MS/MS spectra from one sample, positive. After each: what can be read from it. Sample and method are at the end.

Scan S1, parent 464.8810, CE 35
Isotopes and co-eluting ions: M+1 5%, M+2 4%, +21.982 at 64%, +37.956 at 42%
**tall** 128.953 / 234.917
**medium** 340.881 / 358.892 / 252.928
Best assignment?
Likely inorganic or metal-containing ion. tR 16.8 min.

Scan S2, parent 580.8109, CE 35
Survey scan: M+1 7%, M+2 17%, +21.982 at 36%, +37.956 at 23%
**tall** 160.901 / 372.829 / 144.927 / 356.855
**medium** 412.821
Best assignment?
Likely inorganic or metal-containing ion. tR 16.9 min.

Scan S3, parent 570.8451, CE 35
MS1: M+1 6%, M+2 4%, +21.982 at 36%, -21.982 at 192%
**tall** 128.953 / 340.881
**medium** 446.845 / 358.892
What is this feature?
Likely inorganic or metal-containing ion. tR 16.7 min.

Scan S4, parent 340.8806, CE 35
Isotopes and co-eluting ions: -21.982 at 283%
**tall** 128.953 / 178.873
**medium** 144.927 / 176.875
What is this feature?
Likely inorganic or metal-containing ion. tR 16.9 min.

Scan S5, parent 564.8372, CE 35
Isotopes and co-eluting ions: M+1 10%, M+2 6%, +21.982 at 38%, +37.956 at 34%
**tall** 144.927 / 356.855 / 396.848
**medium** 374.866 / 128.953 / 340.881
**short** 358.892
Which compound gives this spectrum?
Likely inorganic or metal-containing ion. tR 16.9 min.

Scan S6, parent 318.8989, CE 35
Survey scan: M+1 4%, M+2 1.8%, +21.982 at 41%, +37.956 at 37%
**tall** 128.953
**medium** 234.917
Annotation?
Likely inorganic or metal-containing ion. tR 16.8 min.

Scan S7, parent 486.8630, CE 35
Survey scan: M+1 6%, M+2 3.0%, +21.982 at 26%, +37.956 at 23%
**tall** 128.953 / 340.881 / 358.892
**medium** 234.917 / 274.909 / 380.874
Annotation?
Likely inorganic or metal-containing ion. tR 16.8 min.

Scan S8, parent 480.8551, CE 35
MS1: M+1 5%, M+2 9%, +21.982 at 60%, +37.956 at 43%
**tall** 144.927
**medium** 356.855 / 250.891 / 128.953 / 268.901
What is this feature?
Likely inorganic or metal-containing ion. tR 16.9 min.

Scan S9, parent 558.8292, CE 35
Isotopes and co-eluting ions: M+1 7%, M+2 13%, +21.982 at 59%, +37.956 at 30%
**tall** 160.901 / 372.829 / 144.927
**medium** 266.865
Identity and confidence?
Likely inorganic or metal-containing ion. tR 16.9 min.

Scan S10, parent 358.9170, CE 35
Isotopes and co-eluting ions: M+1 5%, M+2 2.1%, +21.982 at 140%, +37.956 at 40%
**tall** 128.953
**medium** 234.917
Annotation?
Likely inorganic or metal-containing ion. tR 16.7 min.

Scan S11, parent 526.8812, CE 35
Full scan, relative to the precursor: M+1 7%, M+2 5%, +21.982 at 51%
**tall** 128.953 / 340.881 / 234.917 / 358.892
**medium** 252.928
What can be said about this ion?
Likely inorganic or metal-containing ion. tR 16.6 min.

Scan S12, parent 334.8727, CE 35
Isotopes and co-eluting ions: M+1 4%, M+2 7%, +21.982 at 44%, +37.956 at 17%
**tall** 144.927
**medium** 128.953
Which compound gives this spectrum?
Likely inorganic or metal-containing ion. tR 16.8 min.

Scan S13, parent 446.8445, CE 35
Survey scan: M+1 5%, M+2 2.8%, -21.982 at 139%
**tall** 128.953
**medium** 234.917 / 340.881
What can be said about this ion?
Likely inorganic or metal-containing ion. tR 16.6 min.

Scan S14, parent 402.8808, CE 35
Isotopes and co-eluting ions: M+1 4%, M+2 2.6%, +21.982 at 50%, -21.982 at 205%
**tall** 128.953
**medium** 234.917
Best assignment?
Likely inorganic or metal-containing ion. tR 16.7 min.

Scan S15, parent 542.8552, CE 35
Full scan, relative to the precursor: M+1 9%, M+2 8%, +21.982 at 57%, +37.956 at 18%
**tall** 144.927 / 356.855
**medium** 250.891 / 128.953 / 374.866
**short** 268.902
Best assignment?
Likely inorganic or metal-containing ion. tR 16.8 min.

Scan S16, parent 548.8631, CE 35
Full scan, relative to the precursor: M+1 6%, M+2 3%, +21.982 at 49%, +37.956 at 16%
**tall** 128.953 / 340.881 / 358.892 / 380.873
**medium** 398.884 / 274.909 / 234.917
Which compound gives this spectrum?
Likely inorganic or metal-containing ion. tR 16.7 min.

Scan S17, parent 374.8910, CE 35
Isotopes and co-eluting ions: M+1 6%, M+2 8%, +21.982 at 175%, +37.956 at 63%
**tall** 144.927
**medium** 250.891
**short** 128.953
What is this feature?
Likely inorganic or metal-containing ion. tR 16.8 min.

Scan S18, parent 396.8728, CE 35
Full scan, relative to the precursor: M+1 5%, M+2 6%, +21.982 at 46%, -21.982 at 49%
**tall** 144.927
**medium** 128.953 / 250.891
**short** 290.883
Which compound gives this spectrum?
Likely inorganic or metal-containing ion. tR 16.7 min.

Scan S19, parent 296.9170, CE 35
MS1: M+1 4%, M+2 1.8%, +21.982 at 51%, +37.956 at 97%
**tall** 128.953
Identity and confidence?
Likely inorganic or metal-containing ion. tR 16.9 min.

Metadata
Organism: Mus musculus
Acquired on: Thermo Q Exactive Orbitrap
Preparation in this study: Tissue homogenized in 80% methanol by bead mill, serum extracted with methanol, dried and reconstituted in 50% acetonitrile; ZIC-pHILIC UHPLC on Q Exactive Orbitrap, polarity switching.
Health: diabetic pregnancy (hyperglycemic)
Time: embryonic day 12
Treatment: 13C-glucose infusion of dam for 3 hours
Genotype: Akita diabetic dam
Material: maternal serum
Data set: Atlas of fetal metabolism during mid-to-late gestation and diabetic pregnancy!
